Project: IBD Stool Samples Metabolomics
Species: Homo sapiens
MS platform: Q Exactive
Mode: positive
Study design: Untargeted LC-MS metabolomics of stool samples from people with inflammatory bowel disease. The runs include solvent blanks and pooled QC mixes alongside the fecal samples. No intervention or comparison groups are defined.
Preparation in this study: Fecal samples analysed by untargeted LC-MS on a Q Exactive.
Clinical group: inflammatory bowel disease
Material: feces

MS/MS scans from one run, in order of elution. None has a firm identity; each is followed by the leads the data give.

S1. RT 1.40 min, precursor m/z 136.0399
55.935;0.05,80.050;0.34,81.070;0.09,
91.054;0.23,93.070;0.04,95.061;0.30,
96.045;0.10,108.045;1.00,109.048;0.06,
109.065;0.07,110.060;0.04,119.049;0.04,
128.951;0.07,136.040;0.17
[M+H-H2O]+ of C7H7NO3; probably 5-Aminosalicylic acid, Nc1ccc(O)c(C(=O)O)c1 or a near isomer.
Possible structures for C7H7NO3 [M+H-H2O]+ (probability): 5-Aminosalicylic acid, Nc1ccc(O)c(C(=O)O)c1: 0.31; 3-Hydroxyanthranilic acid, Nc1c(O)cccc1C(=O)O: 0.06; 3-aminosalicylic acid, Nc1cccc(C(=O)O)c1O: 0.04; none of these: 0.59
Assigned peaks: 80.050: C5H6N+ loss of C2O2; 108.045: C6H6NO+ loss of CO; 136.040: C7H6NO2+ precursor

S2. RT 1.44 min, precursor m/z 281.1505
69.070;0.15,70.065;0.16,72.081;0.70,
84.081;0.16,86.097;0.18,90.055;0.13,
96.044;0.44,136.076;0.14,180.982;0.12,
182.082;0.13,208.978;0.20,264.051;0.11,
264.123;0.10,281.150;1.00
Ion formula probably C14H21N2O4+.
Assigned peaks: 69.070: C5H9+; 70.065: C4H8N+; 72.081: C4H10N+; 84.081: C5H10N+; 86.097: C5H12N+; 90.055: C3H8NO2+; 96.044: C5H6NO+; 136.076: C8H10NO+; 182.082: C9H12NO3+ loss of C5H9NO; 264.123: C14H18NO4+ loss of NH3; 281.150: C14H21N2O4+ precursor

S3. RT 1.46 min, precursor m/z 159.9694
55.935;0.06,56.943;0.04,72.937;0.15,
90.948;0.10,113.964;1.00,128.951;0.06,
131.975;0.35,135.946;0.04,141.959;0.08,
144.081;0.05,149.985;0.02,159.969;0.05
Likely inorganic or metal-containing ion.

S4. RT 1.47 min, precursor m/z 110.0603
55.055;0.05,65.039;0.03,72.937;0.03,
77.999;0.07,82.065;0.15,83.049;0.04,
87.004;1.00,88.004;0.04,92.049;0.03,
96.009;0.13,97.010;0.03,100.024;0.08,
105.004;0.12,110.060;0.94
Ion formula probably C6H8NO+. A better scan would help confirm this. Much of the strong signal is not assigned to this ion.

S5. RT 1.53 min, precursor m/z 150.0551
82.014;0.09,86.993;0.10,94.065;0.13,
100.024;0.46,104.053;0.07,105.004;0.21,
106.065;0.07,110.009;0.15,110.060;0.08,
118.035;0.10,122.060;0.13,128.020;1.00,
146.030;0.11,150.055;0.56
Composition C8H8NO2+; not identified further. This ion alone may not settle the call. Much of the strong signal is not assigned to this ion.

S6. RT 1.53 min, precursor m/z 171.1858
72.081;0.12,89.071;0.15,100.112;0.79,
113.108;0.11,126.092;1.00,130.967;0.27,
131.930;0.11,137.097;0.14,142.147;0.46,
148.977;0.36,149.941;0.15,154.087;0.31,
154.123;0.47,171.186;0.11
C10H23N2+; most likely C10H22N2 as [M+H]+. No structure assigned. Much of the strong signal is not assigned to this ion.

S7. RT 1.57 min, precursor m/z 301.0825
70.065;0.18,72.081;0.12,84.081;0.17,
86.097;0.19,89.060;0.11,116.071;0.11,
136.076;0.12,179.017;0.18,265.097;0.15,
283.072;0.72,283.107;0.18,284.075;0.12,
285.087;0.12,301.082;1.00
Ion formula probably C15H13N2O5+.

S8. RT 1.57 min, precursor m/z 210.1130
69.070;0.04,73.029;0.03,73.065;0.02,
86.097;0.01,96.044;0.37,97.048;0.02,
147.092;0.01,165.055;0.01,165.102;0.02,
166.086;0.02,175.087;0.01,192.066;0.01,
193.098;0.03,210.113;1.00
Ion formula probably C11H16NO3+.
Possible structures for C11H15NO3 [M+H]+ (probability): 6-(4-oxo-1-pyridinyl)hexanoic acid, O=C(O)CCCCCn1ccc(=O)cc1: 0.11; 6-pyridin-3-yloxyhexanoic acid, O=C(O)CCCCCOc1cccnc1: 0.05; none of these: 0.84
Assigned peaks: 69.070: C5H9+; 73.029: C3H5O2+; 73.065: C4H9O+; 96.044: C5H6NO+; 166.086: C9H12NO2+ loss of C2H4O; 210.113: C11H16NO3+ precursor

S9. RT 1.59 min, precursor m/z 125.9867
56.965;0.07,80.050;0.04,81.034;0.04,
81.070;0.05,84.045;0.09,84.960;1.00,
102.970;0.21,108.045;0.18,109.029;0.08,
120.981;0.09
Likely calcium adduct ion: CaC3H4NO2+.

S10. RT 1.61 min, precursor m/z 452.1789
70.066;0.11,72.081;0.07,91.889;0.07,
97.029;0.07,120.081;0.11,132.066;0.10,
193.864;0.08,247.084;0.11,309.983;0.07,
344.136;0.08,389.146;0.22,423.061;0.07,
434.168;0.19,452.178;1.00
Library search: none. No formula scored well. Neutral losses: H2O to 434.168. Small ions: 132.066 C5H10NO3+, 120.081 C8H10N+, 97.029 C5H5O2+, 72.081 C4H10N+, 70.066 C4H8N+.

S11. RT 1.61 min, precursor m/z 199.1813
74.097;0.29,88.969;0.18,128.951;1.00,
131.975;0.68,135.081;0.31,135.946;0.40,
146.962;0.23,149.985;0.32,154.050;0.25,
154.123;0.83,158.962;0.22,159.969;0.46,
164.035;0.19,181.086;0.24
Ion formula probably C11H23N2O+. This spectrum alone may not be enough to confirm it. Much of the strong signal is not assigned to this ion.

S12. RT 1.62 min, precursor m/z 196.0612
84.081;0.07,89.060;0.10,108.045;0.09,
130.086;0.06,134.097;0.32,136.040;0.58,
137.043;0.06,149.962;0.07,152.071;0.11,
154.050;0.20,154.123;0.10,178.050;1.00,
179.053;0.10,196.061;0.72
Likely N-Acetyl Mesalazine, CC(=O)Nc1ccc(O)c(C(=O)O)c1 (C9H9NO4, [M+H]+). Class: Benzene and substituted derivatives.
Possible structures for C9H9NO4 [M+H]+ (probability): N-Acetyl Mesalazine, CC(=O)Nc1ccc(O)c(C(=O)O)c1: 0.89; none of these: 0.11
Assigned peaks: 108.045: C6H6NO+ loss of C3H4O3; 136.040: C7H6NO2+ loss of C2H4O2; 152.071: C8H10NO2+ loss of CO2; 154.050: C7H8NO3+ loss of C2H2O; 178.050: C9H8NO3+ loss of H2O; 196.061: C9H10NO4+ precursor

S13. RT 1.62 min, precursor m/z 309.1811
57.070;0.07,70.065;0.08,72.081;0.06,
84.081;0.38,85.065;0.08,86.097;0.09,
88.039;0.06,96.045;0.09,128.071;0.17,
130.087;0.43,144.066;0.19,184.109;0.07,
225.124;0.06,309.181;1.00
Ion formula probably C16H25N2O4+.
Assigned peaks: 57.070: C4H9+; 70.065: C4H8N+; 72.081: C4H10N+; 84.081: C5H10N+; 85.065: C5H9O+; 86.097: C5H12N+; 88.039: C3H6NO2+; 96.045: C5H6NO+; 128.071: C6H10NO2+; 130.087: C6H12NO2+; 144.066: C6H10NO3+; 225.124: C11H17N2O3+ loss of C5H8O; 309.181: C16H25N2O4+ precursor

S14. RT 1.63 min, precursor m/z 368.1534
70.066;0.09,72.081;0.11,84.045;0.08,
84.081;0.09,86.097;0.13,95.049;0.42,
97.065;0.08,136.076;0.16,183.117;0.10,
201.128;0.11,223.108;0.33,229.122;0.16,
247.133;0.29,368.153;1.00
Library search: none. No formula scored well. Small ions: 136.076 C8H10NO+, 97.065 C6H9O+, 95.049 C6H7O+, 86.097 C5H12N+, 84.081 C5H10N+, 84.045 C4H6NO+, 72.081 C4H10N+, 70.066 C4H8N+.

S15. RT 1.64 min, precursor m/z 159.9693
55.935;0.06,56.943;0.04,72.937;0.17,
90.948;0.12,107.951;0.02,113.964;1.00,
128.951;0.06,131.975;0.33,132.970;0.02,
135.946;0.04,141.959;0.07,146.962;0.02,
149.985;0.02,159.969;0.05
Likely inorganic or metal-containing ion.
